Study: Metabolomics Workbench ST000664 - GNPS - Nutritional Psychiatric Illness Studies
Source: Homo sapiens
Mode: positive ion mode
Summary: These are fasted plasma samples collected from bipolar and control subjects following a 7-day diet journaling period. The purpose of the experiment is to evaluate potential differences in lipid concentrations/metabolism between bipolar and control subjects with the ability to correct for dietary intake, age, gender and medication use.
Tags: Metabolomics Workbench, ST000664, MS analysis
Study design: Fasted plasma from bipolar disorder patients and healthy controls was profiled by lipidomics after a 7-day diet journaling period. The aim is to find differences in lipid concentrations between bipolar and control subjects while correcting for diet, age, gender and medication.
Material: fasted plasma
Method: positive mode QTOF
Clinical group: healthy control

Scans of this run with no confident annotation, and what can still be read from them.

{"spectrum": "F1", "parentMz": 590.3192, "rtSec": 77, "masses": [104.1082, 146.9809, 247.2095, 291.2283, 395.2744, 396.2827, 407.2430, 447.2654, 487.2231, 531.2471, 532.4044, 573.3911, 573.4117, 590.3226], "heights": [4, 2, 2, 6, 2, 2, 3, 2, 3, 52, 4, 7, 10, 100], "annotation": ["C5H14NO+", "", "", "C17H32NaO2+", "", "", "", "", "C25H37NaO6P+", "C27H41NaO7P+ (loss of C3H9N)", "", "", "", "C30H50NNaO7P+ (precursor)"]}
ID: Likely the lipid LPC 22:6 (C30H50NO7P, [M+Na]+).

{"spectrum": "F2", "parentMz": 397.2938, "rtSec": 82, "masses": [101.0237, 107.0851, 111.0449, 119.0857, 133.0668, 135.0800, 145.1050, 149.1009, 150.0284, 156.0962, 199.1122, 207.1012, 263.1281, 397.2925], "heights": [2, 4, 1, 18, 5, 9, 2, 1, 2, 2, 3, 8, 11, 100], "annotation": ["C4H5O3+", "C8H11+", "C6H7O2+", "C9H11+", "", "C9H11O+", "", "", "", "", "", "", "", "C21H42NaO5+ (precursor)"]}
ID: Tentative composition C21H42NaO5+. Another ion of the same compound would help confirm this.

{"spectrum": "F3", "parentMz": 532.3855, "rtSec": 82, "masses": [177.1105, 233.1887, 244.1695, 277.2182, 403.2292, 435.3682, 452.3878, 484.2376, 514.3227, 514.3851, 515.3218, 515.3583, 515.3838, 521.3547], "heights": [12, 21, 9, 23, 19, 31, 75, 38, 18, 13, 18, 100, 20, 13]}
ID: Not annotated.

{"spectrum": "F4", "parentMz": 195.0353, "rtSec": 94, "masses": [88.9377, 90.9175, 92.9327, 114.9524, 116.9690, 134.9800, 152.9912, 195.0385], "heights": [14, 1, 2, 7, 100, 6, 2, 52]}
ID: Reads as inorganic or metal-containing ion.

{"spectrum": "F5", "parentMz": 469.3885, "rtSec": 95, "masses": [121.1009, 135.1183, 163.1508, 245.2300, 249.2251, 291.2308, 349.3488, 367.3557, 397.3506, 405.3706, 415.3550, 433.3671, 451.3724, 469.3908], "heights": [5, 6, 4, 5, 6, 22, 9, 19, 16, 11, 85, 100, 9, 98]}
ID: Composition C28H53O5+; not identified further. A better scan would help confirm this.

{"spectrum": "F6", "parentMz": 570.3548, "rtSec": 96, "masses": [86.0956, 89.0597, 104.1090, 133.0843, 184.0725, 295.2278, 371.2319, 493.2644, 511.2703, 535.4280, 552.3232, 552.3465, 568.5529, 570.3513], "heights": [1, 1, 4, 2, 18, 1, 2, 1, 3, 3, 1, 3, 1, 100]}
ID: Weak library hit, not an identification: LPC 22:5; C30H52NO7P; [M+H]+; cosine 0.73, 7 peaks. Mass differences fit H2O to 552.3465.

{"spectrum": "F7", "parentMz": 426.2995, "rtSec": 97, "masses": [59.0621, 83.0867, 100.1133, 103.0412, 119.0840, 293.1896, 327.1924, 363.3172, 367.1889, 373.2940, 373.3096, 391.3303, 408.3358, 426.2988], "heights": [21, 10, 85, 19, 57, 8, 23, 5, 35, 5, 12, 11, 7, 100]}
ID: Fragments with one fitting formula: 100.1133 C6H14N+, 83.0867 C6H11+.

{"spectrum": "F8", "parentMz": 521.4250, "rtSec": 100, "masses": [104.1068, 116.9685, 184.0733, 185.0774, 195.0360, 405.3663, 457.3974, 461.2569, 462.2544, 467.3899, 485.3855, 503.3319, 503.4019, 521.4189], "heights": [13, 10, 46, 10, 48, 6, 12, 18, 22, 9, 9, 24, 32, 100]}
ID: Fragments with one fitting formula: 104.1068 C5H14NO+.

{"spectrum": "F9", "parentMz": 556.4424, "rtSec": 100, "masses": [89.0603, 133.0856, 177.1109, 221.1373, 283.1722, 327.2014, 371.2271, 485.4015, 497.3454, 498.3434, 503.4092, 521.4161, 539.4192, 556.4413], "heights": [5, 10, 7, 2, 2, 2, 44, 1, 2, 16, 5, 14, 10, 100], "annotation": ["C4H9O2+", "C6H13O3+", "", "C10H21O5+", "", "", "C16H35O9+", "", "", "", "", "", "C28H59O9+ (loss of NH3)", "C28H62NO9+ (precursor)"]}
ID: [M+NH4]+ of C28H58O9; a weak lead is Octaethylene glycol monododecyl ether, CCCCCCCCCCCCOCCOCCOCCOCCOCCOCCOCCOCCO or something close to it. Likely class: Organooxygen compounds.
Ranked candidates for C28H58O9 [M+NH4]+: Octaethylene glycol monododecyl ether, CCCCCCCCCCCCOCCOCCOCCOCCOCCOCCOCCOCCO: 0.60; CCCCCCCCCCC(C)OCCOCCOCCOCCOCCOCCOCCOCCO (in silico): 0.03; none of these: 0.37

{"spectrum": "F10", "parentMz": 424.3634, "rtSec": 110, "masses": [89.0611, 133.0867, 151.0972, 177.1125, 195.1226, 221.1395, 239.1498, 407.2574, 407.3374, 424.3646], "heights": [18, 24, 3, 7, 4, 1, 100, 2, 51, 69], "annotation": ["", "", "", "", "", "", "C10H23O6+", "", "C22H47O6+ (loss of NH3)", "C22H50NO6+ (precursor)"]}
ID: Likely Laureth-5, CCCCCCCCCCCCOCCOCCOCCOCCOCCO or a close isomer (C22H46O6, [M+NH4]+). Likely class: Organooxygen compounds.
Ranked candidates for C22H46O6 [M+NH4]+: Laureth-5, CCCCCCCCCCCCOCCOCCOCCOCCOCCO: 0.78; CCCCCCCCCCC(C)OCCOCCOCCOCCOCCO: 0.04; none of these: 0.18

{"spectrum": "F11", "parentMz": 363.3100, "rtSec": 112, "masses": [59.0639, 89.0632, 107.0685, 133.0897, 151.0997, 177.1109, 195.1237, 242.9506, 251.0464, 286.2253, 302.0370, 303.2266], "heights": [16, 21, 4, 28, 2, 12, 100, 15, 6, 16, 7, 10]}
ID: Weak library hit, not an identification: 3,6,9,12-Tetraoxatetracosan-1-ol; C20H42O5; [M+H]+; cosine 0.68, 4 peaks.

{"spectrum": "F12", "parentMz": 380.3380, "rtSec": 112, "masses": [89.0614, 107.0718, 133.0869, 151.0968, 177.1129, 195.1236, 320.1998, 363.3111, 380.3378], "heights": [19, 2, 20, 5, 6, 100, 3, 68, 31], "annotation": ["", "", "", "C6H15O4+", "", "C8H19O5+", "", "C20H43O5+ (loss of NH3)", "C20H46NO5+ (precursor)"]}
ID: Likely 3,6,9,12-Tetraoxatetracosan-1-ol, CCCCCCCCCCCCOCCOCCOCCOCCO or a close isomer (C20H42O5, [M+NH4]+). Likely class: Organooxygen compounds.
Ranked candidates for C20H42O5 [M+NH4]+: 3,6,9,12-Tetraoxatetracosan-1-ol, CCCCCCCCCCCCOCCOCCOCCOCCO: 0.79; 2-[2-[2-[2-(3-methylundecoxy)ethoxy]ethoxy]ethoxy]ethanol, CCCCCCCCC(C)CCOCCOCCOCCOCCO: 0.04; none of these: 0.17

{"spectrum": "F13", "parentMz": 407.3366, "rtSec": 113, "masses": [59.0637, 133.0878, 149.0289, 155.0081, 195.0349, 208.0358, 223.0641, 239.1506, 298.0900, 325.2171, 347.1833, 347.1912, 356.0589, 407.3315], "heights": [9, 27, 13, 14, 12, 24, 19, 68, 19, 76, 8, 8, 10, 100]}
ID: Unassigned.

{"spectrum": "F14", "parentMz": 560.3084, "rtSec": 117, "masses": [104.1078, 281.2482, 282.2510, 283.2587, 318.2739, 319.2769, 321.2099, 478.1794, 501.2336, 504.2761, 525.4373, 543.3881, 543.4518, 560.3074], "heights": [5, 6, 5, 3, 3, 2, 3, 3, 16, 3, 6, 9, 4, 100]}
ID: Fragments with one fitting formula: 104.1078 C5H14NO+.

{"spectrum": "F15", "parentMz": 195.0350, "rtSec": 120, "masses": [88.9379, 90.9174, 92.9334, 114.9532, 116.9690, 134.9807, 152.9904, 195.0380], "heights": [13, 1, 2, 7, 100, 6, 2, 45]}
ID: Reads as inorganic or metal-containing ion.
